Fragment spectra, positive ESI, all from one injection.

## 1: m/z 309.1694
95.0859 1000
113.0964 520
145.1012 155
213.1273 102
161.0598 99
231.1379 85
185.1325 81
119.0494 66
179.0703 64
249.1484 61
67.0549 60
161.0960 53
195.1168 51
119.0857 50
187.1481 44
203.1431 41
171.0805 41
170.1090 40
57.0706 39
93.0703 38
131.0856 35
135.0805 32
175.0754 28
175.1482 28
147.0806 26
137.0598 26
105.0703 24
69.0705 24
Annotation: C17H25O5+; most likely C17H24O5 as [M+H]+. No structure assigned. Observed at 9.2 min.
Fragment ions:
  67.0549 C5H7+
  95.0859 C7H11+
  113.0964 C7H13O+
  119.0494 C8H7O+
  119.0857 C9H11+
  145.1012 C11H13+
  161.0598 C10H9O2+
  161.0960 C11H13O+
  179.0703 C10H11O3+
  185.1325 C14H17+
  187.1481 C14H19+
  195.1168 C15H15+
  203.1431 C14H19O+
  213.1273 C15H17O+ loss of C2H8O4
  231.1379 C15H19O2+ loss of C2H6O3
  249.1484 C15H21O3+ loss of C2H4O2

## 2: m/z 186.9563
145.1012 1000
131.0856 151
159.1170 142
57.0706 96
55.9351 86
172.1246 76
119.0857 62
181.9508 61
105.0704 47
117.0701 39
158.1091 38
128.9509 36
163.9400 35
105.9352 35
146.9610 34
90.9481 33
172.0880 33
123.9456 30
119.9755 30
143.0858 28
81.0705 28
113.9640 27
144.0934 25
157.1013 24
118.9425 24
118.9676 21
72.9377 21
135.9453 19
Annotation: Likely inorganic or metal-containing ion. Observed at 9.2 min.

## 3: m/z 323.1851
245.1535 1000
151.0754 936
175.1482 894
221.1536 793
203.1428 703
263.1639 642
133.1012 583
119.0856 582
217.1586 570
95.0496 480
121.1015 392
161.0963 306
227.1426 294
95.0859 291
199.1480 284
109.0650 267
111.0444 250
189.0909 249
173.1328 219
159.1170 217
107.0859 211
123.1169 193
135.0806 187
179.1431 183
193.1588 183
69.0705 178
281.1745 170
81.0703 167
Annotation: C18H27O5+; most likely C18H26O5 as [M+H]+. No structure assigned. Observed at 9.2 min.
Structure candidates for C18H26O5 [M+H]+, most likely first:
  CC(=O)OC1C=C(C)C2(COC(=O)O2)C2(C)CCCC(C)(C)C12 9%
  CC(=O)OC1C(=O)C2C(C)(C)CCCC2(C)C2CC(=O)OC12C (in silico) 8%
  something else 83%
Fragment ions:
  69.0705 C5H9+
  81.0703 C6H9+
  95.0496 C6H7O+
  95.0859 C7H11+
  107.0859 C8H11+
  109.0650 C7H9O+
  111.0444 C6H7O2+
  119.0856 C9H11+
  121.1015 C9H13+
  123.1169 C9H15+
  133.1012 C10H13+
  135.0806 C9H11O+
  151.0754 C9H11O2+
  159.1170 C12H15+
  161.0963 C11H13O+
  173.1328 C13H17+
  175.1482 C13H19+
  179.1431 C12H19O+
  189.0909 C12H13O2+
  193.1588 C13H21O+
  199.1480 C15H19+
  203.1428 C14H19O+
  217.1586 C15H21O+
  221.1536 C14H21O2+
  227.1426 C16H19O+ loss of C2H8O4
  245.1535 C16H21O2+ loss of C2H6O3
  263.1639 C16H23O3+ loss of C2H4O2
  281.1745 C16H25O4+ loss of C2H2O

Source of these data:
Acquired on: Q Exactive HF
Preparation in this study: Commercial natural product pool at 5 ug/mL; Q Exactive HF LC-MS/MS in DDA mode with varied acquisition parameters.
Sample metadata: method: DDA, Top 7; material: commercial natural products pool; dose: 5 ug/mL
Title: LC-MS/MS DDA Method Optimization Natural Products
